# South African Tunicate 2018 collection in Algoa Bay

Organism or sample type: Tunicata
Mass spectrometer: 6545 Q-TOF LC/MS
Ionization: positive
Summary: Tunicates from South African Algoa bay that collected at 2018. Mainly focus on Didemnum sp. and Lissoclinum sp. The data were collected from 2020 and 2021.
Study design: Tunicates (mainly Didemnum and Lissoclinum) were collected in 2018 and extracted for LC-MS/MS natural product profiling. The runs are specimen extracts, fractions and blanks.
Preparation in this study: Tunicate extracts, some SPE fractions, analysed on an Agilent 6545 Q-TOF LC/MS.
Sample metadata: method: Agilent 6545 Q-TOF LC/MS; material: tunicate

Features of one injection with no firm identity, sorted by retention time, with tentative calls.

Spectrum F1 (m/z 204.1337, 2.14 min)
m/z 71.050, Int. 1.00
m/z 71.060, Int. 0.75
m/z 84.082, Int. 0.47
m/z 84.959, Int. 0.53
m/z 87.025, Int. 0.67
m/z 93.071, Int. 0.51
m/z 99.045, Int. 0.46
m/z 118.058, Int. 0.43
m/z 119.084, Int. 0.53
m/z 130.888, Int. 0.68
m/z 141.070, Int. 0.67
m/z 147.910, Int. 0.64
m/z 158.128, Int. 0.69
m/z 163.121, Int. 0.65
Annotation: Tentative composition C8H18N3O3+. This spectrum alone may not be enough to confirm it. Some main peaks are unassigned, so the spectrum may be mixed.

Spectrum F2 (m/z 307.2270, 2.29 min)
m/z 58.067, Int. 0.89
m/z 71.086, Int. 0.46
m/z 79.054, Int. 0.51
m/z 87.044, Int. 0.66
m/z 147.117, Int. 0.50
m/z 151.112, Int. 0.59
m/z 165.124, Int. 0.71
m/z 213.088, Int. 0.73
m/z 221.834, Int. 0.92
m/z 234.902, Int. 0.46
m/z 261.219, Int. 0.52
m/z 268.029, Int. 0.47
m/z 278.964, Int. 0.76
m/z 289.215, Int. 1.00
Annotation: Precursor loses H2O to 289.215. Small ions: 151.112 C10H15O+, 147.117 C11H15+, 87.044 C4H7O2+, 79.054 C6H7+, 71.086 C5H11+.

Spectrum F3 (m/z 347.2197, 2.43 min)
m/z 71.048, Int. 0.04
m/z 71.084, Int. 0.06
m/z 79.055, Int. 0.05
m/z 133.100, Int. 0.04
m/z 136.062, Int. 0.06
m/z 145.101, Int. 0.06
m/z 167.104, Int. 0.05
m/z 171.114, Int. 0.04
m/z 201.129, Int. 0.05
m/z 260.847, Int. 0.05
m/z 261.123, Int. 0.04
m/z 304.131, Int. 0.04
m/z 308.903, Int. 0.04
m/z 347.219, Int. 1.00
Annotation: Small ions: 145.101 C11H13+, 133.100 C10H13+, 79.055 C6H7+.

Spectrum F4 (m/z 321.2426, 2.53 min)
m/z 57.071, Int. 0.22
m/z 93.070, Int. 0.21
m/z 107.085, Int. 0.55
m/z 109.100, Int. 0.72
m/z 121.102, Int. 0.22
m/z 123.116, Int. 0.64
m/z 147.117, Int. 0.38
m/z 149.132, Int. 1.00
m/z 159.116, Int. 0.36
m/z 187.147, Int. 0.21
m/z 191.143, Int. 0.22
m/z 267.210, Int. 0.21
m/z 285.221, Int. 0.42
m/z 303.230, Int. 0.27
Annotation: Ion C20H33O3+, likely [M+H]+ of C20H32O3; structure open. Class: Prenol lipids. Estimated probability 0.80.
Fragment ions: m/z 57.071 C4H9+; m/z 93.070 C7H9+; m/z 107.085 C8H11+; m/z 109.100 C8H13+; m/z 121.102 C9H13+; m/z 147.117 C11H15+; m/z 149.132 C11H17+; m/z 159.116 C12H15+; m/z 187.147 C14H19+; m/z 191.143 C13H19O+; m/z 267.210 C20H27+ (loss of 3 H2O); m/z 285.221 C20H29O+ (loss of 2 H2O)

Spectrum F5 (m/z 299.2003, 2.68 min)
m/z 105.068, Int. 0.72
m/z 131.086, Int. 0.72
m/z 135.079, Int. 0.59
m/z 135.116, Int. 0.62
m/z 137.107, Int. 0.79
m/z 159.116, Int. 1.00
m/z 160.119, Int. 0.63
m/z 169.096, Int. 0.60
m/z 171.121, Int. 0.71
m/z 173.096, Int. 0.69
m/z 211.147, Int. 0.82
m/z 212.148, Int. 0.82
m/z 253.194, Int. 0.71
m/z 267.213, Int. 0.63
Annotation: Composition C20H27O2+; not identified further. Some main peaks are unassigned, so the spectrum may be mixed.

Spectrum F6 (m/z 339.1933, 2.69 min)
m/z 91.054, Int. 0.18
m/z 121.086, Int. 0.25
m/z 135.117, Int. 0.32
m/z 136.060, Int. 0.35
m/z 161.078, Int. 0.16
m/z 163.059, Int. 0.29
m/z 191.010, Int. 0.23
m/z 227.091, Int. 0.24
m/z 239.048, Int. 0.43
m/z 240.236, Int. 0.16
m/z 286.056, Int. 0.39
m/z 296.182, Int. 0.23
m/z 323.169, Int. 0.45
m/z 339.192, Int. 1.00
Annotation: Tentative composition C20H28NaO3+. This scan alone may not settle the call. Some main peaks are unassigned, so the spectrum may be mixed.

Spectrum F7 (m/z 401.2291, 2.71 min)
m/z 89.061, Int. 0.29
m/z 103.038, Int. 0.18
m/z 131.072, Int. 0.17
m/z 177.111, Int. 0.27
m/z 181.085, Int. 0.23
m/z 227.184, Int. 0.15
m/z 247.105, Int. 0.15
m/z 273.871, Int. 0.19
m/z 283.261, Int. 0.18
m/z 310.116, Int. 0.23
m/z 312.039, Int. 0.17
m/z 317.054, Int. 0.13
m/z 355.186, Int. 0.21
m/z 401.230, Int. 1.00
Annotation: Tentative composition C22H34NaO5+. This scan alone may not settle the call.

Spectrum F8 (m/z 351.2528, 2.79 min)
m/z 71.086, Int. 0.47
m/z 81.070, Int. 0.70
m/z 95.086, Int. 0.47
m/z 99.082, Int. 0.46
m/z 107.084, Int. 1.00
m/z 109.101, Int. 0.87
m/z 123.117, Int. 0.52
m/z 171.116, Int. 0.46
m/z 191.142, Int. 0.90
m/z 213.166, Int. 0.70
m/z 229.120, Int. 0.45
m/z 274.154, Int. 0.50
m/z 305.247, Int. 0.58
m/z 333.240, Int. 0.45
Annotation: Composition C21H35O4+; not identified further.

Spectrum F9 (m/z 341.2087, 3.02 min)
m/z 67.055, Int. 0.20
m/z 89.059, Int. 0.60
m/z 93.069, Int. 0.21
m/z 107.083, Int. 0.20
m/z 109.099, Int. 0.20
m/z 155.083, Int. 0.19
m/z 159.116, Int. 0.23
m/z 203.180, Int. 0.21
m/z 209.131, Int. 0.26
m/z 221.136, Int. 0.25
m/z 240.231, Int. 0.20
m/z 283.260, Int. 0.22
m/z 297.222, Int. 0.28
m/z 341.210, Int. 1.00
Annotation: Tentative composition C20H30NaO3+. Estimated probability 0.85.
Fragment ions: m/z 93.069 C7H9+; m/z 159.116 C12H15+; m/z 203.180 C15H23+; m/z 341.210 C20H30NaO3+ (precursor)
Chance of each structure for C20H30O3 [M+Na]+: Oxymesterone, CC12CCC(=O)C(O)=C1CCC1C2CCC2(C)C1CCC2(C)O (0.23); something else (0.77)

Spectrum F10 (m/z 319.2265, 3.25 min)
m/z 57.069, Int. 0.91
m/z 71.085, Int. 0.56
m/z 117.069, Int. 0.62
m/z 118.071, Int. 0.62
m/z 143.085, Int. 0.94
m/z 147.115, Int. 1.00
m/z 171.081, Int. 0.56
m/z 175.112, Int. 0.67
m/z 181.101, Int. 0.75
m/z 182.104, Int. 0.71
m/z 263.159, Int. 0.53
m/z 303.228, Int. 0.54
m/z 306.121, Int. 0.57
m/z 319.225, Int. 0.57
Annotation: Tentative composition C20H31O3+.

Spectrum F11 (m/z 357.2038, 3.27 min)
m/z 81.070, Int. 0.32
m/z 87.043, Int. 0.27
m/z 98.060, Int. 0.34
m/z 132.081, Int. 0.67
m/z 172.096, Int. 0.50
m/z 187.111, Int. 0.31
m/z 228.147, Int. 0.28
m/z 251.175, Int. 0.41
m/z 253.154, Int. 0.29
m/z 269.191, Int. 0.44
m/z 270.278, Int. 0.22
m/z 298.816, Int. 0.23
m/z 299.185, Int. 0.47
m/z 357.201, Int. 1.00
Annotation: Small ions: 132.081 C9H10N+, 87.043 C4H7O2+, 81.070 C6H9+.

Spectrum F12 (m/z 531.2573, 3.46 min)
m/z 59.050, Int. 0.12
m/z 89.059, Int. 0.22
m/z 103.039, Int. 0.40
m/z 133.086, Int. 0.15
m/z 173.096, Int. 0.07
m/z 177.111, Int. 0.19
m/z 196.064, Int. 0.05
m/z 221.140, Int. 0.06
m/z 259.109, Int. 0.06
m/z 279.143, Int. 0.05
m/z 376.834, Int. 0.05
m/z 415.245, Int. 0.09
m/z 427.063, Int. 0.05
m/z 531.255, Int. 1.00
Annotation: Small ions: 103.039 C4H7O3+, 89.059 C4H9O2+, 59.050 C3H7O+. Often a marker: 89.059 (polyethylene glycol unit); isomers are possible.

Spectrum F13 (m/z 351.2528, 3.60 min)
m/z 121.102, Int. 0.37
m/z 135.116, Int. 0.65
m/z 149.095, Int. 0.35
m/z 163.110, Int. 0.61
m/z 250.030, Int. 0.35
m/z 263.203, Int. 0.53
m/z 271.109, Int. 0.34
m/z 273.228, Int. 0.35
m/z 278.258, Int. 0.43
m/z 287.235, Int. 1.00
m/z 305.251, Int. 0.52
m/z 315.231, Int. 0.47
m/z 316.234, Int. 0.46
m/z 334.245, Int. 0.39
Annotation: Tentative composition C21H35O4+.

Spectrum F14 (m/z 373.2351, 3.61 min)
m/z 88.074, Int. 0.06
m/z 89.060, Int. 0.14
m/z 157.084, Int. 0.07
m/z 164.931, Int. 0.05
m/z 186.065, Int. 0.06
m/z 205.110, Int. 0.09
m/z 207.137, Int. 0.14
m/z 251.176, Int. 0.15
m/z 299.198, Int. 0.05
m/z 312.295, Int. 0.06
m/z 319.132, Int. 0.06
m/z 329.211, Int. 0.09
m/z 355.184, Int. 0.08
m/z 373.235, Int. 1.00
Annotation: Tentative composition C21H34NaO4+.

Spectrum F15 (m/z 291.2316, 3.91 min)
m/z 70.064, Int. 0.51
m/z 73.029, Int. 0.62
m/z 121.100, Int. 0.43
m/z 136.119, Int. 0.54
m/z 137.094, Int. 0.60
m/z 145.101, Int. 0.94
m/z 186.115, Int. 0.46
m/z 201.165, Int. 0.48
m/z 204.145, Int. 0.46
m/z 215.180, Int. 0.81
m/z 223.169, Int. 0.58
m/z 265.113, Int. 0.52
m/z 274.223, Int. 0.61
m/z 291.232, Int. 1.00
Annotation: Precursor loses C5H8 to 223.169. Small ions: 145.101 C11H13+, 73.029 C3H5O2+, 70.064 C4H8N+. Often a marker: 70.064 (proline immonium); isomers are possible.

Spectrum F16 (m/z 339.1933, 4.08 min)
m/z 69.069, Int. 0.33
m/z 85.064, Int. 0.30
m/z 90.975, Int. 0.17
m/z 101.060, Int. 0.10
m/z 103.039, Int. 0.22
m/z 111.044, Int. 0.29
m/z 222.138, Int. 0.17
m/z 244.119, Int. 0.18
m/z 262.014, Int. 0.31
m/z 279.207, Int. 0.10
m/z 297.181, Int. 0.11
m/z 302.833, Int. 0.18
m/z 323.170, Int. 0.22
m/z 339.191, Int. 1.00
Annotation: Composition C20H28NaO3+; not identified further. Another ion of the same compound would help confirm this.

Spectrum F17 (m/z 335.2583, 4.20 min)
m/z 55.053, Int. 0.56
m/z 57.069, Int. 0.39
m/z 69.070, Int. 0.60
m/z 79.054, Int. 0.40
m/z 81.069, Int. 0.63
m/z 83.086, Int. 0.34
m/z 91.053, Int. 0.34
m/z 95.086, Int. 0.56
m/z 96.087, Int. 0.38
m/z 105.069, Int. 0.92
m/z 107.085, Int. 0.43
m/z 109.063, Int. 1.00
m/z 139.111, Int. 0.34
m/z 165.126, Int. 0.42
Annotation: Composition C21H35O3+; not identified further. Estimated probability 0.90.
Fragment ions: m/z 69.070 C5H9+; m/z 79.054 C6H7+; m/z 81.069 C6H9+; m/z 83.086 C6H11+; m/z 91.053 C7H7+; m/z 95.086 C7H11+; m/z 105.069 C8H9+; m/z 107.085 C8H11+; m/z 139.111 C9H15O+

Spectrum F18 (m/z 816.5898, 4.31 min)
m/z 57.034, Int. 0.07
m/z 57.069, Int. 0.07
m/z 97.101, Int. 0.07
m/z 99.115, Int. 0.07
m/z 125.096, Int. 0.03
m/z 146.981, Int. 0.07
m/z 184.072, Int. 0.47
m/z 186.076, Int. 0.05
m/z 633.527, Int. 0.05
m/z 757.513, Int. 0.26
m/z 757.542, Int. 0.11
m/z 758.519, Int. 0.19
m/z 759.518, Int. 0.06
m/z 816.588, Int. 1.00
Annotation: Tentative composition C46H84NNaO7P+. Class: Glycerophospholipids. Estimated probability 0.66.
Fragment ions: m/z 57.034 C3H5O+; m/z 97.101 C7H13+; m/z 125.096 C8H13O+; m/z 146.981 C2H5NaO4P+; m/z 633.527 C43H69O3+; m/z 757.513 C43H75NaO7P+ (loss of C3H9N); m/z 758.519 C43H76NaO7P+•; m/z 759.518 C42H75NNaO7P+•; m/z 816.588 C46H84NNaO7P+ (precursor)

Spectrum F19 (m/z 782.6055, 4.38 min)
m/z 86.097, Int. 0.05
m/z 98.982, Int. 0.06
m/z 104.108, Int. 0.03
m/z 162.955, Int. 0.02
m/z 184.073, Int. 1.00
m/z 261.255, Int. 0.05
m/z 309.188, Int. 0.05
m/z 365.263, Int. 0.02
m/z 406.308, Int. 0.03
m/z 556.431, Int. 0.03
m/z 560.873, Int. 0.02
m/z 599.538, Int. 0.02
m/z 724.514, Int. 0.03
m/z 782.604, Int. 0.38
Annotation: Tentative composition C45H85NO7P+. Class: Glycerophospholipids. Estimated probability 0.89.
Fragment ions: m/z 86.097 C5H12N+; m/z 184.073 C5H15NO4P+; m/z 782.604 C45H85NO7P+ (precursor)

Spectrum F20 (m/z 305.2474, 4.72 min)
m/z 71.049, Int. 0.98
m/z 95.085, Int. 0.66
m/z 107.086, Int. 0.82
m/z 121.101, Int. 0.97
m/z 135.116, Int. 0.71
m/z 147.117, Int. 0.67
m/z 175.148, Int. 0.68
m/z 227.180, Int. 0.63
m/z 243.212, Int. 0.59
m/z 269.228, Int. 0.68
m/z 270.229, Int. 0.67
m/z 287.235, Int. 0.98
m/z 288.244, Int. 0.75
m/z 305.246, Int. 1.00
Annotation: Composition C20H33O2+; not identified further. Estimated probability 1.00.
Fragment ions: m/z 71.049 C4H7O+; m/z 95.085 C7H11+; m/z 107.086 C8H11+; m/z 121.101 C9H13+; m/z 135.116 C10H15+; m/z 147.117 C11H15+; m/z 175.148 C13H19+; m/z 227.180 C17H23+ (loss of C3H10O2); m/z 243.212 C18H27+ (loss of C2H6O2); m/z 288.244 C20H32O+•; m/z 305.246 C20H33O2+ (precursor)

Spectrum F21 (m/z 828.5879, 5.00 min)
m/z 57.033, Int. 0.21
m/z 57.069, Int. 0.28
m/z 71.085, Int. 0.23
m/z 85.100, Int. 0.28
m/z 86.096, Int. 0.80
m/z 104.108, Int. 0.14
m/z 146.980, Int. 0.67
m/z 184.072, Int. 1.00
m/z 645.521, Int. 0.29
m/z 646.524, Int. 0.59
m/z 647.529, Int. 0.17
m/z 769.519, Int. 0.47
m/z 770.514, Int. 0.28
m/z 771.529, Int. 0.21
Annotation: Tentative composition C47H84NNaO7P+. Class: Glycerophospholipids. Estimated probability 0.79.
Fragment ions: m/z 57.033 C3H5O+; m/z 57.069 C4H9+; m/z 71.085 C5H11+; m/z 85.100 C6H13+; m/z 86.096 C5H12N+; m/z 771.529 C44H77NaO7P+ (loss of C3H7N)

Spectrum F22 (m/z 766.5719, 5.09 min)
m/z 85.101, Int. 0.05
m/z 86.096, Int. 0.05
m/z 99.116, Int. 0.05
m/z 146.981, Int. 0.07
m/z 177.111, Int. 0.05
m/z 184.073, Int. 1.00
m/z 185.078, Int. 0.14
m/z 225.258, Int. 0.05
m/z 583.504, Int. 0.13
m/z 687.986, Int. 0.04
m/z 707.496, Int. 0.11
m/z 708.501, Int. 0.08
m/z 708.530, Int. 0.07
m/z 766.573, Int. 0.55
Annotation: Tentative composition C44H81NO7P+. Class: Glycerophospholipids. Estimated probability 0.74.
Fragment ions: m/z 85.101 C6H13+; m/z 86.096 C5H12N+; m/z 99.116 C7H15+; m/z 184.073 C5H15NO4P+; m/z 225.258 C16H33+; m/z 708.530 C41H75NO6P+ (loss of C3H6O); m/z 766.573 C44H81NO7P+ (precursor)

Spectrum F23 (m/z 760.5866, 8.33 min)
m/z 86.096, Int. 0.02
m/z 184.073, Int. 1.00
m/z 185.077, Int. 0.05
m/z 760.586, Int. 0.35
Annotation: Ion C42H83NO8P+, likely [M+H]+ of C42H82NO8P; structure open. Class: Glycerophospholipids. Estimated probability 0.92.
Fragment ions: m/z 184.073 C5H15NO4P+; m/z 760.586 C42H83NO8P+ (precursor)

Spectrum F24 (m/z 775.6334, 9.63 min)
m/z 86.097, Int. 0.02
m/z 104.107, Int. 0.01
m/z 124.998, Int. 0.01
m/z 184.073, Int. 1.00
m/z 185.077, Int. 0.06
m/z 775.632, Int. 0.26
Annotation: Probably SM 38:1;O3, C43H88N2O7P, as [M]+. Estimated probability 0.85.
Fragment ions: m/z 184.073 C5H15NO4P+; m/z 775.632 C43H88N2O7P+ (precursor)

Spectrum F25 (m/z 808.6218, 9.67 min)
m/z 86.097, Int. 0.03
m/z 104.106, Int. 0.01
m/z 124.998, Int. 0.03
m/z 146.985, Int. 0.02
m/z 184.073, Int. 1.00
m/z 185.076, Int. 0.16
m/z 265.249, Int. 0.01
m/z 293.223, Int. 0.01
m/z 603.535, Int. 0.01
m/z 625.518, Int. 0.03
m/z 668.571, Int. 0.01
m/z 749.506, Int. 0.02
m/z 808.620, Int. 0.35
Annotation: Tentative composition C47H87NO7P+. Class: Glycerophospholipids. Estimated probability 0.87.
Fragment ions: m/z 184.073 C5H15NO4P+; m/z 808.620 C47H87NO7P+ (precursor)

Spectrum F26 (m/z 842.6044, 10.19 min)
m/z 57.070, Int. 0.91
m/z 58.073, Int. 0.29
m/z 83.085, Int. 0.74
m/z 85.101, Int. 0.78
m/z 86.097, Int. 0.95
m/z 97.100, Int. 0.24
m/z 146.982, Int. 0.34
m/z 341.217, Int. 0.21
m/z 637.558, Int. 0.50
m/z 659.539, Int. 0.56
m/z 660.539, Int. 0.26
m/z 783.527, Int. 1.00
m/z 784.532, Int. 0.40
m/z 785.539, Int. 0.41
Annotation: Ion C48H86NNaO7P+, likely [M+Na]+ of C48H86NO7P; structure open. Class: Glycerophospholipids. This scan alone may not settle the call. Estimated probability 0.88.
Fragment ions: m/z 57.070 C4H9+; m/z 83.085 C6H11+; m/z 85.101 C6H13+; m/z 86.097 C5H12N+; m/z 146.982 C2H5NaO4P+; m/z 783.527 C45H77NaO7P+ (loss of C3H9N)

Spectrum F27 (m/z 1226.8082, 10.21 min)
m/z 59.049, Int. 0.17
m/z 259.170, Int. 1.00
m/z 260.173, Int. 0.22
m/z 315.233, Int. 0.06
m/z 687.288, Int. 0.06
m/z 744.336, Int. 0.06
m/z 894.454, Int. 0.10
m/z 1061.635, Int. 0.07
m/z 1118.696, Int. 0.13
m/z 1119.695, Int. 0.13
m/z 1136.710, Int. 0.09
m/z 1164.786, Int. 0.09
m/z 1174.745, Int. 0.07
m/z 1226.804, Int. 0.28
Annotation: Tentative composition C61H109N11NaO13+. Estimated probability 0.53.
Fragment ions: m/z 59.049 C3H7O+; m/z 1226.804 C61H109N11NaO13+ (precursor)

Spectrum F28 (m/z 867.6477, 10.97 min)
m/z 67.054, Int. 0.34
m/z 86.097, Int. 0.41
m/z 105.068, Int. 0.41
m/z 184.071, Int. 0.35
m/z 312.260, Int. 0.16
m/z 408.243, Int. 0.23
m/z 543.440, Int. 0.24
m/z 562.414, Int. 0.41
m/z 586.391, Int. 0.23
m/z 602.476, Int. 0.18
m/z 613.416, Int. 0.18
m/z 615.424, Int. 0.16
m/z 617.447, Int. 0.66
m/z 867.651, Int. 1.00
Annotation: Small ions: 86.097 C5H12N+, 67.054 C5H7+.

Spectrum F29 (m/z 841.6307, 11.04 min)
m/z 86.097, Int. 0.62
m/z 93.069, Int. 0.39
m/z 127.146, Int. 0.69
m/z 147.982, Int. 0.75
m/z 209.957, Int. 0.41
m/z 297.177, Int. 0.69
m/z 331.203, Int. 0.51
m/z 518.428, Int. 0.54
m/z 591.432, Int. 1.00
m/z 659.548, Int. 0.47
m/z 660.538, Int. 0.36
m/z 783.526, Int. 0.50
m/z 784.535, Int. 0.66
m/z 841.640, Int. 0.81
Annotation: Small ions: 93.069 C7H9+, 86.097 C5H12N+. Often a marker: 86.097 (leucine or isoleucine immonium); isomers are possible.
